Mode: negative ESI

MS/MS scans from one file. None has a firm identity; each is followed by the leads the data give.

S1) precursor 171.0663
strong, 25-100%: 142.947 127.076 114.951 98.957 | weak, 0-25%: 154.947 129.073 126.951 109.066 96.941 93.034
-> C8H11O4-; most likely C8H12O4 as [M-H]-. No structure assigned. Some main peaks are unassigned, so the spectrum may be mixed.

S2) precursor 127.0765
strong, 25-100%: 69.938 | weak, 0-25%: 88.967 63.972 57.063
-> Composition C7H11O2-; not identified further. Some main peaks are unassigned, so the spectrum may be mixed.

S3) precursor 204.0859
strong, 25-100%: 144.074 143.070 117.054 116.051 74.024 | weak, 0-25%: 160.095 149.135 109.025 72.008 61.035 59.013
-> Formula: undetermined. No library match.

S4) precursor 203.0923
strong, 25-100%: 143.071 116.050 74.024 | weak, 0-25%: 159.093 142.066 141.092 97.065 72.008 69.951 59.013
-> Ion formula probably C9H15O5-. This spectrum alone may not be enough to confirm it. Some main peaks are unassigned, so the spectrum may be mixed.

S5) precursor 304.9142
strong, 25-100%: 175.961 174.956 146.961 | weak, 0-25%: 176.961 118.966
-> Reads as inorganic or metal-containing ion. Confidence 0.80.

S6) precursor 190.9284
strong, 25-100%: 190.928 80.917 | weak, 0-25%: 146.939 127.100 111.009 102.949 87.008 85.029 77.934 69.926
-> Formula: undetermined. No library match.

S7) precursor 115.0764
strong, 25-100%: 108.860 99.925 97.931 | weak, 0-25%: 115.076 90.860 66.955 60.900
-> Ion formula probably C6H11O2-. Some main peaks are unassigned, so the spectrum may be mixed.

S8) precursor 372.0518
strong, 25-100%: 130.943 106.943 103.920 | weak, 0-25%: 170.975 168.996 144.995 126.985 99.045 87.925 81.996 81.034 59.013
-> Reads as inorganic or metal-containing ion. Confidence 0.80.

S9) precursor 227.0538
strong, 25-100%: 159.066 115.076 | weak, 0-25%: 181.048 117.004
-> Formula: undetermined. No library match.

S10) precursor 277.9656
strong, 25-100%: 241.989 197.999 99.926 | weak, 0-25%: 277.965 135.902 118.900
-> Neutral losses: HCl to 241.989, HPO3 to 197.999. Formula: undetermined. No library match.

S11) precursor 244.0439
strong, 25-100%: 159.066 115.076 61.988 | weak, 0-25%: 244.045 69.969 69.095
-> Formula: undetermined. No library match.

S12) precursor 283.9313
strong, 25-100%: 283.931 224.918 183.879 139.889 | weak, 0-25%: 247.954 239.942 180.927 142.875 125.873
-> Reads as inorganic or metal-containing ion. Confidence 0.80.

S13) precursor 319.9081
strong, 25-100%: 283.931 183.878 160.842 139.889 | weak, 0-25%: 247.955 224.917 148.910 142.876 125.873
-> Reads as inorganic or metal-containing ion. Confidence 0.80.

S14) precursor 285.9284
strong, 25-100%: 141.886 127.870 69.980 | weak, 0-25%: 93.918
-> Reads as inorganic or metal-containing ion. Confidence 0.65.

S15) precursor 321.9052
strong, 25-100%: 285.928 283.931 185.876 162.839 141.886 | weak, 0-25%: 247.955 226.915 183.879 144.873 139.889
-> Reads as inorganic or metal-containing ion. Confidence 0.80.

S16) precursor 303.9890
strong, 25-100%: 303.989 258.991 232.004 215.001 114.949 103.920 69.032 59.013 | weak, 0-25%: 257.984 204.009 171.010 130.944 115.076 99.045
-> Formula: undetermined. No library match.

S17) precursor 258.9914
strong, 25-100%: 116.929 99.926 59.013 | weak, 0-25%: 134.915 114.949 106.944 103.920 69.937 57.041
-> Reads as inorganic or metal-containing ion. Confidence 0.80.

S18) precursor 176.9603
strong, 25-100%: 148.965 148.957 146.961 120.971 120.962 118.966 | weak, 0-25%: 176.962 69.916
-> Reads as inorganic or metal-containing ion. Confidence 0.80.

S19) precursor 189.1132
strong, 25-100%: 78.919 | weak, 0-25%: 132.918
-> C9H17O4-; most likely C8H16O2 as [M+HCOO]-. No structure assigned. Some main peaks are unassigned, so the spectrum may be mixed.

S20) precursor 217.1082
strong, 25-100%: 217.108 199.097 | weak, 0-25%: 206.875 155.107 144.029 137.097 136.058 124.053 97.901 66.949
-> C10H17O5-; most likely C10H18O5 as [M-H]-. No structure assigned. Confidence 0.88.
Peak formulas, by exact mass: m/z 124.053 C7H8O2-• | m/z 137.097 C9H13O- | m/z 155.107 C9H15O2- | m/z 199.097 C10H15O4- | m/z 217.108 precursor
Ranked candidates for C10H18O5 [M-H]-: 2-Hydroxydecanedioic acid, O=C(O)CCCCCCCC(O)C(=O)O 0.04 | CC(C)C1CC(C(=O)O)C(O)C(O)C1O 0.04 | Hydroxysebacic acid, O=C(O)CCCCCCC(O)CC(=O)O 0.03 | other 0.89

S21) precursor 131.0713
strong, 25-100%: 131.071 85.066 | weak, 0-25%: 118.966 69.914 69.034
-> Neutral losses: CH2O2 to 85.066. Formula candidates: C6H11O3-, score 0.77. Assuming C6H11O3-: fragments: 85.066 C5H9O-, 69.034 C4H5O-. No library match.

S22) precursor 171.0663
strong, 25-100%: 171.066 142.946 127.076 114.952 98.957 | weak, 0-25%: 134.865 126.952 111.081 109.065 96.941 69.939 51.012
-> C8H11O4-; most likely C8H12O4 as [M-H]-. No structure assigned. Some main peaks are unassigned, so the spectrum may be mixed.

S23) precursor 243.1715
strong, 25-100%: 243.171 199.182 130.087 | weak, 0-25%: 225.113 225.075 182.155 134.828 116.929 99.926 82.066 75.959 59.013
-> [M-H]- of C12H24N2O3; a weak lead is Leucylleucine, CC(C)CC(N)C(=O)NC(CC(C)C)C(=O)O or something close to it. Class: Carboxylic acids and derivatives. Confidence 0.64.
Peak formulas, by exact mass: m/z 59.013 C2H3O2- | m/z 82.066 C5H8N- | m/z 130.087 C6H12NO2- | m/z 182.155 C11H20NO- | m/z 199.182 C11H23N2O- | m/z 243.171 precursor
Ranked candidates for C12H24N2O3 [M-H]-: Leucylleucine, CC(C)CC(N)C(=O)NC(CC(C)C)C(=O)O 0.16 | H-Leu-Ile-OH, CCC(C)C(NC(=O)C(N)CC(C)C)C(=O)O 0.07 | H-Ile-Leu-OH, CCC(C)C(N)C(=O)NC(CC(C)C)C(=O)O 0.04 | Isoleucylisoleucine, CCC(C)C(N)C(=O)NC(C(=O)O)C(C)CC 0.04 | other 0.69

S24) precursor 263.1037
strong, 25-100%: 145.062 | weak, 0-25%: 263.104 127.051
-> [M-H]- of C13H16N2O4, probably Phenylacetylglutamine, NC(=O)CCC(NC(=O)Cc1ccccc1)C(=O)O. Class: Carboxylic acids and derivatives. Confidence 0.82.
Peak formulas, by exact mass: m/z 127.051 C5H7N2O2- | m/z 145.062 C5H9N2O3- from *NC(CCC(N)=O)C(=O)O | m/z 263.104 precursor
Ranked candidates for C13H16N2O4 [M-H]-: Phenylacetylglutamine, NC(=O)CCC(NC(=O)Cc1ccccc1)C(=O)O 0.82 | other 0.18

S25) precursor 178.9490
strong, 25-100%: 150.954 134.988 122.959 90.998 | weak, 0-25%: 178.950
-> Reads as inorganic or metal-containing ion. Confidence 0.80.

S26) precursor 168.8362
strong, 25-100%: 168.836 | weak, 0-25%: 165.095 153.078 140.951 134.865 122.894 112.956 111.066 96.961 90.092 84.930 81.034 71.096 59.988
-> Reads as inorganic or metal-containing ion. Confidence 0.65.

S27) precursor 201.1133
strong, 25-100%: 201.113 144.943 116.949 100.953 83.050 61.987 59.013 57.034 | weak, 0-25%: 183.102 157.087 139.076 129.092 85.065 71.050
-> Composition C10H17O4-; not identified further. Some main peaks are unassigned, so the spectrum may be mixed.

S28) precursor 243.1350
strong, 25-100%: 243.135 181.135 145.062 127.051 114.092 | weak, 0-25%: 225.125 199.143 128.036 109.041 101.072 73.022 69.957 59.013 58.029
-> [M-H]- of C11H20N2O4; a weak lead is isocaproylglutamine, CC(C)CCC(=O)NC(CCC(N)=O)C(=O)O or something close to it. Class: Carboxylic acids and derivatives. Confidence 0.52.
Peak formulas, by exact mass: m/z 58.029 C2H4NO- | m/z 59.013 C2H3O2- | m/z 101.072 C4H9N2O- | m/z 109.041 C5H5N2O- | m/z 114.092 C6H12NO- | m/z 127.051 C5H7N2O2- | m/z 128.036 C5H6NO3- | m/z 145.062 C5H9N2O3- | m/z 181.135 C10H17N2O- | m/z 225.125 C11H17N2O3- | m/z 243.135 precursor
Ranked candidates for C11H20N2O4 [M-H]-: hexanoylglutamine, CCCCCC(=O)NC(CCC(N)=O)C(=O)O 0.30 | isocaproylglutamine, CC(C)CCC(=O)NC(CCC(N)=O)C(=O)O 0.27 | other 0.43

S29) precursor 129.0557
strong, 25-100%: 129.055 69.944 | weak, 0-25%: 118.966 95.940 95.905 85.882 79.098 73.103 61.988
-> C6H9O3-; most likely C6H10O3 as [M-H]-. No structure assigned. Some main peaks are unassigned, so the spectrum may be mixed.
